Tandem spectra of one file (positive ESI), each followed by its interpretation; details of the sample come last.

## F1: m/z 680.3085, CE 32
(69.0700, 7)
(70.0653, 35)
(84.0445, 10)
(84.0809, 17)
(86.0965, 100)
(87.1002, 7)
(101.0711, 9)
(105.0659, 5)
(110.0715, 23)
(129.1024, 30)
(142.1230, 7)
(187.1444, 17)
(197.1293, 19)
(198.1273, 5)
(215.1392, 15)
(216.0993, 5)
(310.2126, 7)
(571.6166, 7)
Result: Low-mass fragments fit 142.1230 C8H16NO+, 129.1024 C6H13N2O+, 110.0715 C5H8N3+, 105.0659 C3H9N2O2+, 101.0711 C4H9N2O+, 86.0965 C5H12N+, 84.0809 C5H10N+, 84.0445 C4H6NO+, 70.0653 C4H8N+, 69.0700 C5H9+. Eluted at 5.9 min.

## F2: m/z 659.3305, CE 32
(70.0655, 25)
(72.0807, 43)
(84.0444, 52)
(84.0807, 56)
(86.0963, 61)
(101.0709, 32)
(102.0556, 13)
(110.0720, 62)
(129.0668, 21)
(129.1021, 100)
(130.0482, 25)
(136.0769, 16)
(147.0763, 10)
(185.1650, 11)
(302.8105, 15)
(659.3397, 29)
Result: Low-mass fragments fit 147.0763 C5H11N2O3+, 129.1021 C6H13N2O+, 102.0556 C4H8NO2+, 101.0709 C4H9N2O+, 86.0963 C5H12N+, 84.0807 C5H10N+, 84.0444 C4H6NO+, 72.0807 C4H10N+, 70.0655 C4H8N+. The spectrum may be mixed. Eluted at 5.9 min.

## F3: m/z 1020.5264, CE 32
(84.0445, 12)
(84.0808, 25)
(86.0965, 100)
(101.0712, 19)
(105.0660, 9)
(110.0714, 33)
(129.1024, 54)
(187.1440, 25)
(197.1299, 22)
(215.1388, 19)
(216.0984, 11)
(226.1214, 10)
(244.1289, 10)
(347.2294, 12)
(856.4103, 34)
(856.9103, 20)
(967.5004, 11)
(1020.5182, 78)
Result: Low-mass fragments fit 129.1024 C6H13N2O+, 110.0714 C5H8N3+, 105.0660 C3H9N2O2+, 101.0712 C4H9N2O+, 86.0965 C5H12N+, 84.0808 C5H10N+, 84.0445 C4H6NO+. Eluted at 6.0 min.

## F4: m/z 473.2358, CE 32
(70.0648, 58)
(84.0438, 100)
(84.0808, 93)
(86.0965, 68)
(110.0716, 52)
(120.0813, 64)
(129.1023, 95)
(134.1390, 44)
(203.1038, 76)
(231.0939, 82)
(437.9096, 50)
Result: Tentative composition C19H33N6O8+. This ion alone may not settle the call. The spectrum may be mixed. Eluted at 6.0 min.
Peak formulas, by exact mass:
m/z 70.0648 C4H8N+
m/z 84.0438 C4H6NO+
m/z 84.0808 C5H10N+
m/z 86.0965 C5H12N+
m/z 110.0716 C5H8N3+
m/z 120.0813 C8H10N+
m/z 129.1023 C6H13N2O+
m/z 231.0939 C4H15N4O7+

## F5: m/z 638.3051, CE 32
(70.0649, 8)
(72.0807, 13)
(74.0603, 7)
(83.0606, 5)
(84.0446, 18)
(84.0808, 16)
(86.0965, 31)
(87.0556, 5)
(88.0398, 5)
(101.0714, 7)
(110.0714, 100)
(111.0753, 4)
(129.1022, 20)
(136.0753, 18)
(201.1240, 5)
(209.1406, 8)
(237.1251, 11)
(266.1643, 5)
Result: Low-mass fragments fit 129.1022 C6H13N2O+, 110.0714 C5H8N3+, 101.0714 C4H9N2O+, 86.0965 C5H12N+, 84.0808 C5H10N+, 84.0446 C4H6NO+, 83.0606 C4H7N2+, 74.0603 C3H8NO+, 72.0807 C4H10N+, 70.0649 C4H8N+. The spectrum may be mixed. Eluted at 6.0 min.

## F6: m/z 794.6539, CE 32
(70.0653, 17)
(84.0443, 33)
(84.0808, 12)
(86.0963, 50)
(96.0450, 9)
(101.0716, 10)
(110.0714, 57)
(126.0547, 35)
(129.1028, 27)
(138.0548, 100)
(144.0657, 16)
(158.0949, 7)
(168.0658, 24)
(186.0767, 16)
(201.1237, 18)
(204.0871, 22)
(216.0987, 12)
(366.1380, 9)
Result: Low-mass fragments fit 168.0658 C8H10NO3+, 144.0657 C6H10NO3+, 138.0548 C7H8NO2+, 129.1028 C6H13N2O+, 126.0547 C6H8NO2+, 110.0714 C5H8N3+, 101.0716 C4H9N2O+, 96.0450 C5H6NO+, 86.0963 C5H12N+, 84.0808 C5H10N+, 84.0443 C4H6NO+, 70.0653 C4H8N+. The spectrum may be mixed. Eluted at 6.0 min.

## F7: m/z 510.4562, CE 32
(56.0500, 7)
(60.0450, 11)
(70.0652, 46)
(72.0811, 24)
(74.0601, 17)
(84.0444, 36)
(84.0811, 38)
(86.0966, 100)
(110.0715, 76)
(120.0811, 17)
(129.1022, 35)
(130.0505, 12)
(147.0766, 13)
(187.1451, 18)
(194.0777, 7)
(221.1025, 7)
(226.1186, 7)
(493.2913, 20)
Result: Low-mass fragments fit 147.0766 C5H11N2O3+, 130.0505 C5H8NO3+, 129.1022 C6H13N2O+, 120.0811 C8H10N+, 110.0715 C5H8N3+, 86.0966 C5H12N+, 84.0811 C5H10N+, 84.0444 C4H6NO+, 74.0601 C3H8NO+, 72.0811 C4H10N+, 70.0652 C4H8N+, 60.0450 C2H6NO+, 56.0500 C3H6N+. The spectrum may be mixed. Eluted at 6.0 min.

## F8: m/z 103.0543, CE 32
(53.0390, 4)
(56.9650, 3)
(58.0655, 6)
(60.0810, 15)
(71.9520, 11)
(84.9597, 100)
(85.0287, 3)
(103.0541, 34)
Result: Tentative composition C8H7+. This ion alone may not settle the call. Much of the strong signal is not assigned to this ion. The spectrum may be mixed. Eluted at 6.1 min.

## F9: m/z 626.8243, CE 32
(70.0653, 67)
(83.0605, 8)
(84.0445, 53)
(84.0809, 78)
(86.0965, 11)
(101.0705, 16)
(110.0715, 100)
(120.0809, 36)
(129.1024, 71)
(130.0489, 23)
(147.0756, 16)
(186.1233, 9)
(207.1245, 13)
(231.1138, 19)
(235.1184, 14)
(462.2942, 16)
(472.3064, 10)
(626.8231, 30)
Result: Low-mass fragments fit 129.1024 C6H13N2O+, 120.0809 C8H10N+, 110.0715 C5H8N3+, 101.0705 C4H9N2O+, 86.0965 C5H12N+, 84.0809 C5H10N+, 84.0445 C4H6NO+, 83.0605 C4H7N2+, 70.0653 C4H8N+. Eluted at 6.1 min.

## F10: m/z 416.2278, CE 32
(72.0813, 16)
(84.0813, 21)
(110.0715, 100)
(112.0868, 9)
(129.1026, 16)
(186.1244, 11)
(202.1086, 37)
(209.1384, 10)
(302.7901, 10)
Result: Low-mass fragments fit 129.1026 C6H13N2O+, 112.0868 C5H10N3+, 110.0715 C5H8N3+, 84.0813 C5H10N+, 72.0813 C4H10N+. Eluted at 6.1 min.

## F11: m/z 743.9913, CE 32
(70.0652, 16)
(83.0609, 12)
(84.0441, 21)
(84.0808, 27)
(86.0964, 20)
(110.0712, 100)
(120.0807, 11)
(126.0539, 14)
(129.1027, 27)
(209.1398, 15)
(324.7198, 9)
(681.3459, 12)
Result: Low-mass fragments fit 129.1027 C6H13N2O+, 120.0807 C8H10N+, 110.0712 C5H8N3+, 86.0964 C5H12N+, 84.0808 C5H10N+, 84.0441 C4H6NO+, 83.0609 C4H7N2+, 70.0652 C4H8N+. Eluted at 6.1 min.

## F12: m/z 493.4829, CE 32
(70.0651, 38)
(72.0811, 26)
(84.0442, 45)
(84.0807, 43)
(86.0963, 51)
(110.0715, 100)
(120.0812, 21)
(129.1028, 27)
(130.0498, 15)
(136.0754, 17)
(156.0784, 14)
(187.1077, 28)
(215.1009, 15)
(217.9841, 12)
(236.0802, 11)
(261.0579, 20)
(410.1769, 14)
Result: Low-mass fragments fit 130.0498 C5H8NO3+, 129.1028 C6H13N2O+, 120.0812 C8H10N+, 110.0715 C5H8N3+, 86.0963 C5H12N+, 84.0807 C5H10N+, 84.0442 C4H6NO+, 72.0811 C4H10N+, 70.0651 C4H8N+. Eluted at 6.1 min.

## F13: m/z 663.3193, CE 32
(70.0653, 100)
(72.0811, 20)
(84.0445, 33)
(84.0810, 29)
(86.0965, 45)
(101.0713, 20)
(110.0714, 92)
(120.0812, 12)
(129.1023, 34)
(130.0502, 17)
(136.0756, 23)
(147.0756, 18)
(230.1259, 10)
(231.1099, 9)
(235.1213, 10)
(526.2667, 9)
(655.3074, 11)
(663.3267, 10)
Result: Low-mass fragments fit 136.0756 C8H10NO+, 130.0502 C5H8NO3+, 129.1023 C6H13N2O+, 120.0812 C8H10N+, 110.0714 C5H8N3+, 101.0713 C4H9N2O+, 86.0965 C5H12N+, 84.0810 C5H10N+, 84.0445 C4H6NO+, 72.0811 C4H10N+, 70.0653 C4H8N+. Formula candidates: C27H47N6O13+, score 0.43. Eluted at 6.1 min.

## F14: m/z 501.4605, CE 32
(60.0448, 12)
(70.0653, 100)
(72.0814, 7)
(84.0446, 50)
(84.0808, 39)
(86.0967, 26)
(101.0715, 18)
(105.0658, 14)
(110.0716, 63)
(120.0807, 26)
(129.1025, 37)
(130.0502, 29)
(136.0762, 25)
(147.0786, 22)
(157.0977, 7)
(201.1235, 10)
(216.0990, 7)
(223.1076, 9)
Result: Low-mass fragments fit 157.0977 C7H13N2O2+, 136.0762 C8H10NO+, 130.0502 C5H8NO3+, 129.1025 C6H13N2O+, 120.0807 C8H10N+, 110.0716 C5H8N3+, 105.0658 C3H9N2O2+, 101.0715 C4H9N2O+, 86.0967 C5H12N+, 84.0808 C5H10N+, 84.0446 C4H6NO+, 72.0814 C4H10N+, 70.0653 C4H8N+, 60.0448 C2H6NO+. The spectrum may be mixed. Eluted at 6.1 min.

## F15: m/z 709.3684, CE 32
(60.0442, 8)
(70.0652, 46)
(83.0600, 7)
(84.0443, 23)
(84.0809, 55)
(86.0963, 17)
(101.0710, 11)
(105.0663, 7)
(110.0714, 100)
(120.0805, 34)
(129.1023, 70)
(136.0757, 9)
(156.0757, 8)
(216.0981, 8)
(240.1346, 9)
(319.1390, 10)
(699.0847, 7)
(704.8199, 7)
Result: Low-mass fragments fit 136.0757 C8H10NO+, 129.1023 C6H13N2O+, 120.0805 C8H10N+, 110.0714 C5H8N3+, 105.0663 C3H9N2O2+, 101.0710 C4H9N2O+, 86.0963 C5H12N+, 84.0809 C5H10N+, 84.0443 C4H6NO+, 83.0600 C4H7N2+, 70.0652 C4H8N+, 60.0442 C2H6NO+. Eluted at 6.2 min.

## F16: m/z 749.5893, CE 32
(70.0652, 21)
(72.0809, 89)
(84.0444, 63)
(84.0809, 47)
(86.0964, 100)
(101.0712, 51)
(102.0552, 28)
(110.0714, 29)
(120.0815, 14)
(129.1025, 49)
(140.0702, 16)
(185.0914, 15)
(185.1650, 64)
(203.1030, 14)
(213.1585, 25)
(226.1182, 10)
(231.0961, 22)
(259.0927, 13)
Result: Low-mass fragments fit 129.1025 C6H13N2O+, 120.0815 C8H10N+, 110.0714 C5H8N3+, 102.0552 C4H8NO2+, 101.0712 C4H9N2O+, 86.0964 C5H12N+, 84.0809 C5H10N+, 84.0444 C4H6NO+, 72.0809 C4H10N+, 70.0652 C4H8N+. The spectrum may be mixed. Eluted at 6.2 min.

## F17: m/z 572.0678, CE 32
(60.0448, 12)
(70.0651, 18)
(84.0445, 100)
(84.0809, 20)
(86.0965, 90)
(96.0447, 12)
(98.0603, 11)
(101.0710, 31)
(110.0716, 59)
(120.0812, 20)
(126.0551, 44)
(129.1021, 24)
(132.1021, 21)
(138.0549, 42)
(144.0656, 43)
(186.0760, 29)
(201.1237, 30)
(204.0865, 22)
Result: Low-mass fragments fit 144.0656 C6H10NO3+, 138.0549 C7H8NO2+, 132.1021 C6H14NO2+, 129.1021 C6H13N2O+, 126.0551 C6H8NO2+, 120.0812 C8H10N+, 110.0716 C5H8N3+, 101.0710 C4H9N2O+, 98.0603 C5H8NO+, 96.0447 C5H6NO+, 86.0965 C5H12N+, 84.0809 C5H10N+, 84.0445 C4H6NO+, 70.0651 C4H8N+, 60.0448 C2H6NO+. The spectrum may be mixed. Eluted at 6.2 min.

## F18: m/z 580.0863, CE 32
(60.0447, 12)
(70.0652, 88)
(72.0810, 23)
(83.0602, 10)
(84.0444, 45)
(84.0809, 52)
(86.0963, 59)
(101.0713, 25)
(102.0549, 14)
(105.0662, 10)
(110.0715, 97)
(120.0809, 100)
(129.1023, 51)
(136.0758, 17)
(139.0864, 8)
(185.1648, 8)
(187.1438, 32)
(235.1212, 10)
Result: Low-mass fragments fit 139.0864 C7H11N2O+, 136.0758 C8H10NO+, 129.1023 C6H13N2O+, 120.0809 C8H10N+, 110.0715 C5H8N3+, 105.0662 C3H9N2O2+, 102.0549 C4H8NO2+, 101.0713 C4H9N2O+, 86.0963 C5H12N+, 84.0809 C5H10N+, 84.0444 C4H6NO+, 83.0602 C4H7N2+, 72.0810 C4H10N+, 70.0652 C4H8N+, 60.0447 C2H6NO+. The spectrum may be mixed. Eluted at 6.2 min.

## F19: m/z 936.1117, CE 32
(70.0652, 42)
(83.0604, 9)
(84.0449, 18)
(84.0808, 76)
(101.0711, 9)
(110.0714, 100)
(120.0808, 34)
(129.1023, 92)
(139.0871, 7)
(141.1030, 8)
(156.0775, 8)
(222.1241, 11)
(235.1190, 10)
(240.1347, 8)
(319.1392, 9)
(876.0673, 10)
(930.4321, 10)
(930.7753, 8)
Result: Low-mass fragments fit 139.0871 C7H11N2O+, 129.1023 C6H13N2O+, 120.0808 C8H10N+, 110.0714 C5H8N3+, 101.0711 C4H9N2O+, 84.0808 C5H10N+, 84.0449 C4H6NO+, 83.0604 C4H7N2+, 70.0652 C4H8N+. Eluted at 6.2 min.

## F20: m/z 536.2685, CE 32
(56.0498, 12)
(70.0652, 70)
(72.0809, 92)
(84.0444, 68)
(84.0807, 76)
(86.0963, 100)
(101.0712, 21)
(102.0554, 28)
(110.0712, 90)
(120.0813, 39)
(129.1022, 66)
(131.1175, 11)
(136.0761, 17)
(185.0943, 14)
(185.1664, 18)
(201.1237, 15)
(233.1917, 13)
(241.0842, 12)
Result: Low-mass fragments fit 136.0761 C8H10NO+, 129.1022 C6H13N2O+, 120.0813 C8H10N+, 110.0712 C5H8N3+, 102.0554 C4H8NO2+, 101.0712 C4H9N2O+, 86.0963 C5H12N+, 84.0807 C5H10N+, 84.0444 C4H6NO+, 72.0809 C4H10N+, 70.0652 C4H8N+, 56.0498 C3H6N+. The spectrum may be mixed. Eluted at 6.2 min.

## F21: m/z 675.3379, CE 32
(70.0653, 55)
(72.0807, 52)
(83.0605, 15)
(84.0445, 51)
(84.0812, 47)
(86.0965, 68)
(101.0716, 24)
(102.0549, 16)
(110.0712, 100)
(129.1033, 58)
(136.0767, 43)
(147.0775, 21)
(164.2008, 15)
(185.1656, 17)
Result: Low-mass fragments fit 110.0712 C5H8N3+, 102.0549 C4H8NO2+, 101.0716 C4H9N2O+, 86.0965 C5H12N+, 84.0812 C5H10N+, 84.0445 C4H6NO+, 83.0605 C4H7N2+, 72.0807 C4H10N+, 70.0653 C4H8N+. The spectrum may be mixed. Eluted at 6.2 min.

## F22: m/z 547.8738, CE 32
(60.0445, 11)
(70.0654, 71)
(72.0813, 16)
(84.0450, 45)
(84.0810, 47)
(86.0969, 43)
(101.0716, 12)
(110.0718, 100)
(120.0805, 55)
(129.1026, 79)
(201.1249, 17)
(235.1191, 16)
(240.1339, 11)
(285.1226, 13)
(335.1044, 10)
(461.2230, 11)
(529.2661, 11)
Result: Low-mass fragments fit 129.1026 C6H13N2O+, 120.0805 C8H10N+, 101.0716 C4H9N2O+, 86.0969 C5H12N+, 84.0810 C5H10N+, 84.0450 C4H6NO+, 72.0813 C4H10N+, 70.0654 C4H8N+, 60.0445 C2H6NO+. The spectrum may be mixed. Eluted at 6.2 min.

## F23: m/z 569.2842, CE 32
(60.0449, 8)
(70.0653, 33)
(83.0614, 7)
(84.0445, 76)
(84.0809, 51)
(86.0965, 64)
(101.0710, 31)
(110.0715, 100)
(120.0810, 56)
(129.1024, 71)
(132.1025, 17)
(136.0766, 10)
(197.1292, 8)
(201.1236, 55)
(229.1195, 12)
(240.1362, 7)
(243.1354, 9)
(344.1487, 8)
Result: Low-mass fragments fit 132.1025 C6H14NO2+, 129.1024 C6H13N2O+, 120.0810 C8H10N+, 110.0715 C5H8N3+, 101.0710 C4H9N2O+, 86.0965 C5H12N+, 84.0809 C5H10N+, 84.0445 C4H6NO+, 70.0653 C4H8N+, 60.0449 C2H6NO+. The spectrum may be mixed. Eluted at 6.2 min.

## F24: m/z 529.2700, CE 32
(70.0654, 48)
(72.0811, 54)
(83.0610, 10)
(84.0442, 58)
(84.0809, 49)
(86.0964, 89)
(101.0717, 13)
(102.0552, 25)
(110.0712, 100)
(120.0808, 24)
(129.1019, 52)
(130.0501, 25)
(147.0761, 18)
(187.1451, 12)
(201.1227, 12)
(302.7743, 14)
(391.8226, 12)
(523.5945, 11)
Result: Low-mass fragments fit 147.0761 C5H11N2O3+, 130.0501 C5H8NO3+, 120.0808 C8H10N+, 110.0712 C5H8N3+, 102.0552 C4H8NO2+, 86.0964 C5H12N+, 84.0809 C5H10N+, 84.0442 C4H6NO+, 83.0610 C4H7N2+, 72.0811 C4H10N+, 70.0654 C4H8N+. Eluted at 6.2 min.

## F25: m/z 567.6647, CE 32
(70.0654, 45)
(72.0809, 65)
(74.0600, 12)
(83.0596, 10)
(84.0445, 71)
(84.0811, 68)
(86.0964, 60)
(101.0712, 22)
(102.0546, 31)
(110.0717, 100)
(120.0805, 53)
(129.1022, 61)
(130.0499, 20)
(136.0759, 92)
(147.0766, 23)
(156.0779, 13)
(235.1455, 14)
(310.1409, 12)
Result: Low-mass fragments fit 147.0766 C5H11N2O3+, 136.0759 C8H10NO+, 130.0499 C5H8NO3+, 129.1022 C6H13N2O+, 120.0805 C8H10N+, 110.0717 C5H8N3+, 102.0546 C4H8NO2+, 101.0712 C4H9N2O+, 86.0964 C5H12N+, 84.0811 C5H10N+, 84.0445 C4H6NO+, 74.0600 C3H8NO+, 72.0809 C4H10N+, 70.0654 C4H8N+. The spectrum may be mixed. Eluted at 6.2 min.

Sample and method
Organism or sample type: Homo sapiens
Acquired on: Thermo Q Exactive HF-X Orbitrap
Material: seminal plasma
Clinical group: normal semen quality
Birth outcome: Not-live birth
This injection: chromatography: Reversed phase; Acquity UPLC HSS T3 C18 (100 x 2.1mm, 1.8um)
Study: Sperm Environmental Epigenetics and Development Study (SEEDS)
